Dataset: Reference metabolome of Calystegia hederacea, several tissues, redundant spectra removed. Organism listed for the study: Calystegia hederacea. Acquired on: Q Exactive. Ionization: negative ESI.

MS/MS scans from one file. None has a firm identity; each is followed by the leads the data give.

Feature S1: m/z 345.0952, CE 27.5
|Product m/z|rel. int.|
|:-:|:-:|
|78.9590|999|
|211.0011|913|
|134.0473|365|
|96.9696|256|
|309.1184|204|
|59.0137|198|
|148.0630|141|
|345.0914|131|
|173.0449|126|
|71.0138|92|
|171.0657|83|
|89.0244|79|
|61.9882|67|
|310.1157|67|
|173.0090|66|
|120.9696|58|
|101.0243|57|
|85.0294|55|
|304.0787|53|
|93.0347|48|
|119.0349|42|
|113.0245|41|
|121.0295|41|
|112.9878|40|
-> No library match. Formula: undetermined. Losses from the precursor: HCl to 309.1184. Small ions: 148.0630 C6H6N5-, 134.0473 C5H4N5-, 101.0243 C4H5O3-, 89.0244 C3H5O3-, 85.0294 C4H5O2-, 71.0138 C3H3O2-, 59.0137 C2H3O2-. Commonly read as 134.0473 (deprotonated adenine), though other structures fit.

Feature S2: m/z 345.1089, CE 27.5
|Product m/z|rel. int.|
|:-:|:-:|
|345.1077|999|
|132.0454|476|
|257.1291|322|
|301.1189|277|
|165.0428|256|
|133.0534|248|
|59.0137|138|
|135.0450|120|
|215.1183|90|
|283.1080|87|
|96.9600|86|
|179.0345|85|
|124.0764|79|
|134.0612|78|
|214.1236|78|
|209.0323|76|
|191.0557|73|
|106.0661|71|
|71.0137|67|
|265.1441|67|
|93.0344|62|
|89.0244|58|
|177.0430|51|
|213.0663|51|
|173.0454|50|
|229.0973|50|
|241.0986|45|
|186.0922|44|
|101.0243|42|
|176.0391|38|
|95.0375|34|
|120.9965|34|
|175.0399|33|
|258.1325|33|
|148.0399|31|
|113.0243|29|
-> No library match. Formula: undetermined. Losses from the precursor: CO2 to 301.1189, C5H8O4 to 213.0663. Small ions: 132.0454 C8H6NO-, 113.0243 C5H5O3-, 106.0661 C7H8N-, 101.0243 C4H5O3-, 93.0344 C6H5O-, 89.0244 C3H5O3-, 71.0137 C3H3O2-, 59.0137 C2H3O2-.

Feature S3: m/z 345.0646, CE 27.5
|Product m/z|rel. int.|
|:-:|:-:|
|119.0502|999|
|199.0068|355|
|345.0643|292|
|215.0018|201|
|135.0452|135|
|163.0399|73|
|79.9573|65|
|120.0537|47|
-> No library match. Candidate ion formulas, none certain: C16H14N2O5P-, score 0.17; C17H14ClN2O4-, score 0.15. Losses from the precursor: C6H10O4 to 199.0068.

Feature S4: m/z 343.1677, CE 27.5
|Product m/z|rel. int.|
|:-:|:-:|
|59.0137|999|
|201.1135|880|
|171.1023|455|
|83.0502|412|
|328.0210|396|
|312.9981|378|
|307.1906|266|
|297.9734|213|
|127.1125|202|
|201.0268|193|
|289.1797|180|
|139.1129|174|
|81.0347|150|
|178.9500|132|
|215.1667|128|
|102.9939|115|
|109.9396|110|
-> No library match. Formula: undetermined. Losses from the precursor: HCl to 307.1906. Small ions: 139.1129 C9H15O-, 83.0502 C5H7O-, 81.0347 C5H5O-, 59.0137 C2H3O2-.

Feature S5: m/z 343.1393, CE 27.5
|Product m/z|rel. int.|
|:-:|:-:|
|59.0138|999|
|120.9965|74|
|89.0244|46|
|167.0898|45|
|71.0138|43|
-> Likely formula C16H24O8 ([M-H]-, ion C16H23O8-). Confidence 0.90.
Assigned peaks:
  89.0244: C3H5O3-
  71.0138: C3H3O2-
  59.0138: C2H3O2-

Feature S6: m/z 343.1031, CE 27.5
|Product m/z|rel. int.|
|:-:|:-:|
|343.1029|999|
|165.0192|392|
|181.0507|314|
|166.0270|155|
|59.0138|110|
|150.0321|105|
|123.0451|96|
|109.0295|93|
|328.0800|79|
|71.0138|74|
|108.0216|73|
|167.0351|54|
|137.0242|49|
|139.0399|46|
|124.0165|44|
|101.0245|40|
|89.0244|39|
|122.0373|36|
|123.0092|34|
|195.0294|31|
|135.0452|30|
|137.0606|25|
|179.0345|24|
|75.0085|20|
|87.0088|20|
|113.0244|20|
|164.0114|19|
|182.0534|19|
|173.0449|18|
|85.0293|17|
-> Tentatively COc1cc(C(=O)COC2OC(CO)C(O)C(O)C2O)ccc1O or a related isomer (C15H20O9, [M-H]-). Likely class: Organooxygen compounds. Confidence 0.52.
Possible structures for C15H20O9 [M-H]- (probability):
  COc1cc(C(=O)COC2OC(CO)C(O)C(O)C2O)ccc1O: 0.41
  something else: 0.59
Assigned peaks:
  343.1029: C15H19O9- precursor
  328.0800: C14H16O9-•
  195.0294: C9H7O5-
  181.0507: C9H9O4-
  179.0345: C9H7O4-
  167.0351: C8H7O4-
  166.0270: C8H6O4-•
  165.0192: C8H5O4-
  150.0321: C8H6O3-•
  139.0399: C7H7O3-
  137.0606: C8H9O2-
  137.0242: C7H5O3-
  135.0452: C8H7O2-
  124.0165: C6H4O3-•
  123.0451: C7H7O2-
  113.0244: C5H5O3-
  109.0295: C6H5O2-
  108.0216: C6H4O2-•
  101.0245: C4H5O3-
  89.0244: C3H5O3-
  87.0088: C3H3O3-
  85.0293: C4H5O2-
  75.0085: C2H3O3-
  71.0138: C3H3O2-
  59.0138: C2H3O2-

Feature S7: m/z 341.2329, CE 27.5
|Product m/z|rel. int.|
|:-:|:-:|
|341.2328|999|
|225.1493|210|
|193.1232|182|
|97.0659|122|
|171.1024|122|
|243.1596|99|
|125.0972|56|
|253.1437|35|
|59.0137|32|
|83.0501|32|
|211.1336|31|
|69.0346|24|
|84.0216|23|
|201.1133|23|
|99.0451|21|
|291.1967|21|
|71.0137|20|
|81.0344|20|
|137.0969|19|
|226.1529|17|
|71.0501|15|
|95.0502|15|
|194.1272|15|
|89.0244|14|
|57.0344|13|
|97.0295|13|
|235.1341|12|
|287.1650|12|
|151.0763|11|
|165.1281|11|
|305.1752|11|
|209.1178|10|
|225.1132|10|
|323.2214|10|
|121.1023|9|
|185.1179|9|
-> A weak lead: FA 18:2;O3 methyl ester, C19H34O5, [M-H]-. Confidence 0.57.
Assigned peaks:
  341.2328: C19H33O5- precursor
  291.1967: C18H27O3- (loss of CH6O2)
  225.1493: C13H21O3-
  225.1132: C12H17O4-
  211.1336: C12H19O3-
  201.1133: C10H17O4-
  193.1232: C12H17O2-
  185.1179: C10H17O3-
  171.1024: C9H15O3-
  165.1281: C11H17O-
  151.0763: C9H11O2-
  137.0969: C9H13O-
  125.0972: C8H13O-
  121.1023: C9H13-
  99.0451: C5H7O2-
  97.0659: C6H9O-
  97.0295: C5H5O2-
  95.0502: C6H7O-
  89.0244: C3H5O3-
  83.0501: C5H7O-
  81.0344: C5H5O-
  71.0501: C4H7O-
  71.0137: C3H3O2-
  69.0346: C4H5O-
  59.0137: C2H3O2-
  57.0344: C3H5O-

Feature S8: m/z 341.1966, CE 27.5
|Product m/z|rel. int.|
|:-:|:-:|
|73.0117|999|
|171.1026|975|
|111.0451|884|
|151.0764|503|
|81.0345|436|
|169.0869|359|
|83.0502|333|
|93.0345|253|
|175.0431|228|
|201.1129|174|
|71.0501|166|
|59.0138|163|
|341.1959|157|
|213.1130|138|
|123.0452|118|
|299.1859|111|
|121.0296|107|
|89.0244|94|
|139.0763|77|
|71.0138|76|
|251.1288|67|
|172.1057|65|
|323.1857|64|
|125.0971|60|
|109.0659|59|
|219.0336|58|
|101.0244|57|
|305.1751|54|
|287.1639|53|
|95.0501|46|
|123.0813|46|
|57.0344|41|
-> The ion is C18H29O6-. Confidence 1.00.
Assigned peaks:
  341.1959: C18H29O6- precursor
  251.1288: C14H19O4- (loss of C4H10O2)
  213.1130: C11H17O4-
  201.1129: C10H17O4-
  171.1026: C9H15O3-
  169.0869: C9H13O3-
  151.0764: C9H11O2-
  139.0763: C8H11O2-
  125.0971: C8H13O-
  123.0813: C8H11O-
  123.0452: C7H7O2-
  121.0296: C7H5O2-
  111.0451: C6H7O2-
  109.0659: C7H9O-
  101.0244: C4H5O3-
  95.0501: C6H7O-
  93.0345: C6H5O-
  89.0244: C3H5O3-
  83.0502: C5H7O-
  81.0345: C5H5O-
  71.0501: C4H7O-
  71.0138: C3H3O2-
  59.0138: C2H3O2-
  57.0344: C3H5O-

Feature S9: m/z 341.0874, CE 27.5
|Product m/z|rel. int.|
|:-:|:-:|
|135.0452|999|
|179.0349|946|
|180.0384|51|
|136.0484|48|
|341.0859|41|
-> Likely Caffeic acid 3-glucoside, O=C(O)C=Cc1ccc(O)c(OC2OC(CO)C(O)C(O)C2O)c1 or a close isomer (C15H18O9, [M-H]-). Confidence 0.87.
Possible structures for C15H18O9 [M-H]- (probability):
  Glucocaffeic acid, O=C(O)C=Cc1ccc(OC2OC(CO)C(O)C(O)C2O)c(O)c1: 0.10
  Caffeic acid hexoside, O=C(C=Cc1ccc(O)c(O)c1)OC1OC(CO)C(O)C(O)C1O: 0.10
  Caffeic acid 3-glucoside, O=C(O)C=Cc1ccc(O)c(OC2OC(CO)C(O)C(O)C2O)c1: 0.06
  something else: 0.74
Assigned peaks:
  341.0859: C15H17O9- precursor
  179.0349: C9H7O4-
  135.0452: C8H7O2-

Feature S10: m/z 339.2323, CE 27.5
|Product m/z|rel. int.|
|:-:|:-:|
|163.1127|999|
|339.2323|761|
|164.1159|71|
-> Likely 2,2`-Methylenebis(6-tert-butyl-p-cresol), Cc1cc(Cc2cc(C)cc(C(C)(C)C)c2O)c(O)c(C(C)(C)C)c1 (C23H32O2, [M-H]-). Likely class: Benzene and substituted derivatives. Confidence 0.88.
Possible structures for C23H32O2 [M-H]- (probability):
  2,2`-Methylenebis(6-tert-butyl-p-cresol), Cc1cc(Cc2cc(C)cc(C(C)(C)C)c2O)c(O)c(C(C)(C)C)c1: 0.88
  something else: 0.12
Assigned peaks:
  339.2323: C23H31O2- precursor
  163.1127: C11H15O- from *c1cc(C)cc(C(C)(C)C)c1O

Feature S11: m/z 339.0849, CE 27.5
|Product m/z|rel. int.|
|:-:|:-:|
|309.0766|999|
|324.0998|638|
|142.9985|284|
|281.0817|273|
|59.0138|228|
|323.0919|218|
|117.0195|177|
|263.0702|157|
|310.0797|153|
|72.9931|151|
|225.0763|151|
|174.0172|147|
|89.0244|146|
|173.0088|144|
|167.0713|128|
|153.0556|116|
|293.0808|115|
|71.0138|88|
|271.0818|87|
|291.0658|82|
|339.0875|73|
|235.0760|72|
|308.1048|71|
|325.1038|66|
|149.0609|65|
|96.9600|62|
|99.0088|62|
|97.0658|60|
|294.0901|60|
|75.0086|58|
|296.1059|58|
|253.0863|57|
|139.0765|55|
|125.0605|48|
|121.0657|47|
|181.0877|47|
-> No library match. Formula: undetermined. Losses from the precursor: CH2O2 to 293.0808. Small ions: 142.9985 C5H3O5-, 117.0195 C4H5O4-, 99.0088 C4H3O3-, 97.0658 C6H9O-, 89.0244 C3H5O3-, 75.0086 C2H3O3-, 72.9931 C2HO3-, 71.0138 C3H3O2-, 59.0138 C2H3O2-.

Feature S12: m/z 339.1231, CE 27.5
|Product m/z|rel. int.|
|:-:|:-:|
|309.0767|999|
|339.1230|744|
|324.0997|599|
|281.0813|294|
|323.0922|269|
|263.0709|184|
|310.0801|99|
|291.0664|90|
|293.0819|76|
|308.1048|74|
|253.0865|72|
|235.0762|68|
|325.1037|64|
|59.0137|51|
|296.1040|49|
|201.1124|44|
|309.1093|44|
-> Likely formula C20H20O5 ([M-H]-, ion C20H19O5-).

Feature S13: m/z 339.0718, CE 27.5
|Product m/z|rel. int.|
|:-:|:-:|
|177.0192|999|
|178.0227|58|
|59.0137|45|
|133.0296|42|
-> Tentatively Esculin, O=c1ccc2cc(OC3OC(CO)C(O)C(O)C3O)c(O)cc2o1 or a related isomer (C15H16O9, [M-H]-). Confidence 0.52.
Possible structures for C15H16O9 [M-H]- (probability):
  Esculin, O=c1ccc2cc(OC3OC(CO)C(O)C(O)C3O)c(O)cc2o1: 0.52
  Cichoriin, O=c1ccc2cc(O)c(OC3OC(CO)C(O)C(O)C3O)cc2o1: 0.06
  Daphnin, O=c1ccc2ccc(OC3OC(CO)C(O)C(O)C3O)c(O)c2o1: 0.04
  something else: 0.38
Assigned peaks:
  177.0192: C9H5O4-
  133.0296: C8H5O2-
  59.0137: C2H3O2-

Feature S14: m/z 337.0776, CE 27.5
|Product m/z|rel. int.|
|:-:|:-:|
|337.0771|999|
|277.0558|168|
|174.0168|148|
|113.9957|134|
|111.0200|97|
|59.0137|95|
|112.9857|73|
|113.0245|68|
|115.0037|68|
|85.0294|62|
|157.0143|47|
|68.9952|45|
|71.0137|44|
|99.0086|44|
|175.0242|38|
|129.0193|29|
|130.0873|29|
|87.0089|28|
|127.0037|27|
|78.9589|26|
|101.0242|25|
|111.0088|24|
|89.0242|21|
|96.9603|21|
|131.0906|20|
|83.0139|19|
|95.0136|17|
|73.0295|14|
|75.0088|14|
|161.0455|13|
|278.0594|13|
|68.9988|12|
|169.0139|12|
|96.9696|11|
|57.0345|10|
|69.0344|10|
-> The ion is C12H17O11-. Confidence 1.00.
Assigned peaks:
  337.0771: C12H17O11- precursor
  174.0168: C6H6O6-•
  169.0139: C7H5O5-
  161.0455: C6H9O5-
  157.0143: C6H5O5-
  129.0193: C5H5O4-
  127.0037: C5H3O4-
  115.0037: C4H3O4-
  113.9957: C4H2O4-•
  113.0245: C5H5O3-
  111.0088: C5H3O3-
  101.0242: C4H5O3-
  99.0086: C4H3O3-
  95.0136: C5H3O2-
  89.0242: C3H5O3-
  87.0089: C3H3O3-
  85.0294: C4H5O2-
  83.0139: C4H3O2-
  75.0088: C2H3O3-
  73.0295: C3H5O2-
  71.0137: C3H3O2-
  69.0344: C4H5O-
  68.9988: C3HO2-
  59.0137: C2H3O2-
  57.0345: C3H5O-

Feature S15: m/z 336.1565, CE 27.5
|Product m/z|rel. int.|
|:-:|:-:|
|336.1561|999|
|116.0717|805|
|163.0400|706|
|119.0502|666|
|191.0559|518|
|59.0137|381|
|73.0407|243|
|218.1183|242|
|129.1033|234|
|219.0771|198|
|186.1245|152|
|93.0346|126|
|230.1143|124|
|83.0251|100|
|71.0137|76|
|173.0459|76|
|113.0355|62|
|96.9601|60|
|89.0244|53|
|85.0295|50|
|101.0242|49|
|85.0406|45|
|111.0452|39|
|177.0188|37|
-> Tentatively Gly-Tyr-Val, CC(C)C(NC(=O)C(Cc1ccc(O)cc1)NC(=O)CN)C(=O)O or a related isomer (C16H23N3O5, [M-H]-). Confidence 0.66.
Possible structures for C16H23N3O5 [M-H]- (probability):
  Gly-Tyr-Val, CC(C)C(NC(=O)C(Cc1ccc(O)cc1)NC(=O)CN)C(=O)O: 0.66
  something else: 0.34
Assigned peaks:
  336.1561: C16H22N3O5- precursor
  230.1143: C9H16N3O4-
  219.0771: C11H11N2O3-
  218.1183: C13H16NO2-
  186.1245: C8H16N3O2-
  173.0459: C7H9O5-
  163.0400: C9H7O3-
  129.1033: C6H13N2O-
  119.0502: C8H7O-
  116.0717: C5H10NO2-
  113.0355: C4H5N2O2-
  111.0452: C6H7O2-
  101.0242: C4H5O3-
  93.0346: C6H5O-
  89.0244: C3H5O3-
  85.0406: C3H5N2O-
  85.0295: C4H5O2-
  83.0251: C3H3N2O-
  73.0407: C2H5N2O-
  71.0137: C3H3O2-
  59.0137: C2H3O2-
